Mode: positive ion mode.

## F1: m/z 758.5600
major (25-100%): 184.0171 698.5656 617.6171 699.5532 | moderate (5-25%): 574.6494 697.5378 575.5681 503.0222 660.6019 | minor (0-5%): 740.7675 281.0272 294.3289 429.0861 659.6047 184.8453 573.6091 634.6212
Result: Tentative composition C40H82NNaO8P+. Another ion of the same compound would help confirm this. Retention time: 56.7 min.

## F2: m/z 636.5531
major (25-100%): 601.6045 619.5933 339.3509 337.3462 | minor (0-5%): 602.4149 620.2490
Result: Ion formula C39H74NO5+; adduct and structure open. A better scan would help confirm this. Much of the strong signal is not assigned to this ion. Retention time: 56.9 min.

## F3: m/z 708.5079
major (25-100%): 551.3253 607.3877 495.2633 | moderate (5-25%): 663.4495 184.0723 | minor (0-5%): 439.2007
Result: Losses from the precursor: C2H7N to 663.4495. Formula candidates: C44H71NO4P+ 0.10. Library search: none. Retention time: 57.0 min.

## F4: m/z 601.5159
major (25-100%): 95.0852 [C7H11+] 109.1007 [C8H13+] 121.1006 [C9H13+] 601.5154 [C39H69O4+ (precursor)] 135.1161 [C10H15+] 123.1162 [C9H15+] 97.1008 [C7H13+] 93.0695 [C7H9+] | moderate (5-25%): 107.0850 [C8H11+] 149.1317 [C11H17+] 263.2360 [C18H31O+] 545.4904 [C36H65O3+] 137.1318 [C10H17+] 133.1004 [C10H13+] 527.4802 [C36H63O2+] 147.1160 [C11H15+] 119.0849 [C9H11+] 161.1317 [C12H17+] 163.1471 [C12H19+] 111.1163 [C8H15+] 151.1474 [C11H19+] 175.1472 [C13H19+] 105.0694 [C8H9+] 91.0538 [C7H7+] 245.2245 [C18H29+] 111.0800 [C7H11O+] 177.1625 [C13H21+] 262.2517 97.0644 [C6H9O+] 145.1005 [C11H13+] 189.1625 [C14H21+] 509.4691 [C36H61O+] | minor (0-5%): 265.2520 [C18H33O+] 165.1628 [C12H21+] 131.0848 [C10H11+] 264.2670
Result: Tentative composition C39H69O4+. Estimated probability 0.85. Retention time: 57.0 min.

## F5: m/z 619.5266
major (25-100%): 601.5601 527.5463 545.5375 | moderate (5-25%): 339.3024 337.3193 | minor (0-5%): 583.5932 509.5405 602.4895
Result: Ion formula C39H71O5+; adduct and structure open. A better scan would help confirm this. Much of the strong signal is not assigned to this ion. Retention time: 57.1 min.

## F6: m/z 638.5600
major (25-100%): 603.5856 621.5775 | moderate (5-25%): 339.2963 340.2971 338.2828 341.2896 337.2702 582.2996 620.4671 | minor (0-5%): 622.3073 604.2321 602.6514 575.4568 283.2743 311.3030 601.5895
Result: Reads as inorganic or metal-containing ion. Estimated probability 0.80. Retention time: 57.1 min.

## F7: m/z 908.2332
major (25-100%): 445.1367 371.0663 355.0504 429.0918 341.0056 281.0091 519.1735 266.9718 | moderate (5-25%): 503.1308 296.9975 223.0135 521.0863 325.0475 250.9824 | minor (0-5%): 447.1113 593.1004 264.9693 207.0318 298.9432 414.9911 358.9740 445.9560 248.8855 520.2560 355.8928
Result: Reads as siloxane background ion. A better scan would help confirm this. Estimated probability 0.93. Retention time: 57.1 min.

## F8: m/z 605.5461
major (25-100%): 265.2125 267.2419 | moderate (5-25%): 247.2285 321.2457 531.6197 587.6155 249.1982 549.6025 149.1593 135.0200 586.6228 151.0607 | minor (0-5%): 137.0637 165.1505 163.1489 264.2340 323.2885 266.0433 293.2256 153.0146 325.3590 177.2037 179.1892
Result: Ion formula C39H73O4+; adduct and structure open. A better scan would help confirm this. Much of the strong signal is not assigned to this ion. Retention time: 57.2 min.

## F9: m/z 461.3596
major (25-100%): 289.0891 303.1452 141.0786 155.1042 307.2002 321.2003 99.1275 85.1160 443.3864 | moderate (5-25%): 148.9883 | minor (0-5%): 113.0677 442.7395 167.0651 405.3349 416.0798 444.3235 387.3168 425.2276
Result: Tentative composition C29H49O4+. A better scan would help confirm this. Much of the strong signal is not assigned to this ion. Retention time: 57.2 min.

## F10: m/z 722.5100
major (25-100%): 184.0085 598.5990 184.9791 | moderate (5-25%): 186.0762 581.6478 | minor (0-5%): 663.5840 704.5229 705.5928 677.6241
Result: Tentative composition C41H73NO7P+. A better scan would help confirm this. Retention time: 57.3 min.

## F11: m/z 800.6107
major (25-100%): 757.5688 [C43H82O8P+] 183.9641 [C2H3NO7P+] 659.6143 | moderate (5-25%): 756.5668 [C43H81O8P+•] 677.6003 658.6167 741.6793 | minor (0-5%): 782.6616 740.6730 414.3293 184.7777 657.7249 781.8219 507.3218 676.6327 742.6804 758.5662
Result: Likely formula C45H86NO8P ([M+H]+, ion C45H87NO8P+). A better scan would help confirm this. Estimated probability 0.71. Retention time: 57.6 min.

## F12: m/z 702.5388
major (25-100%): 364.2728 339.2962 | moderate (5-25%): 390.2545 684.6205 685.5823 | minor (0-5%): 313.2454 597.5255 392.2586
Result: Tentative composition C39H77NO7P+. Likely class: Glycerophospholipids. A better scan would help confirm this. Estimated probability 0.88. Retention time: 57.6 min.

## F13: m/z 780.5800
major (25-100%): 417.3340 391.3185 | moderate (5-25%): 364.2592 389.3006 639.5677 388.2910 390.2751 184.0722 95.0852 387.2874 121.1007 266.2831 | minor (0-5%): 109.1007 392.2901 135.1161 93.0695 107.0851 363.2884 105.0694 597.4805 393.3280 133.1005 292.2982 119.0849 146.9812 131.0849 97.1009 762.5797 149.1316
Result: By mass alone: 121.1007 C9H13+, 95.0852 C7H11+. No formula scored well. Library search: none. Retention time: 57.6 min.

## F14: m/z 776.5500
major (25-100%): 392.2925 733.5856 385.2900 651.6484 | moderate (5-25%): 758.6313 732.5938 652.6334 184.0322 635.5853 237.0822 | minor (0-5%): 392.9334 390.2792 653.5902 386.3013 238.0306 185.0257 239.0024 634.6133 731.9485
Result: Ion formula C45H79NO7P+; adduct and structure open. A better scan would help confirm this. Retention time: 57.7 min.

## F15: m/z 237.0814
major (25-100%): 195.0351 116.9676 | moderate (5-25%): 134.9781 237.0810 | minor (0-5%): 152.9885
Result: Reads as calcium adduct ion (CaC8H21O3S+). Estimated probability 0.93. Retention time: 57.7 min.

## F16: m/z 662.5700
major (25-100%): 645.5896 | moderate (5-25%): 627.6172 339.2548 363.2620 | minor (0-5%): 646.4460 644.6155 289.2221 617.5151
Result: Tentative composition C41H76NO5+. A better scan would help confirm this. Much of the strong signal is not assigned to this ion. Retention time: 57.8 min.

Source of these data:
Organism: Mus musculus
Mass spectrometer: LTQ Orbitrap Velos
Time: 1 days
Material: lung
Method: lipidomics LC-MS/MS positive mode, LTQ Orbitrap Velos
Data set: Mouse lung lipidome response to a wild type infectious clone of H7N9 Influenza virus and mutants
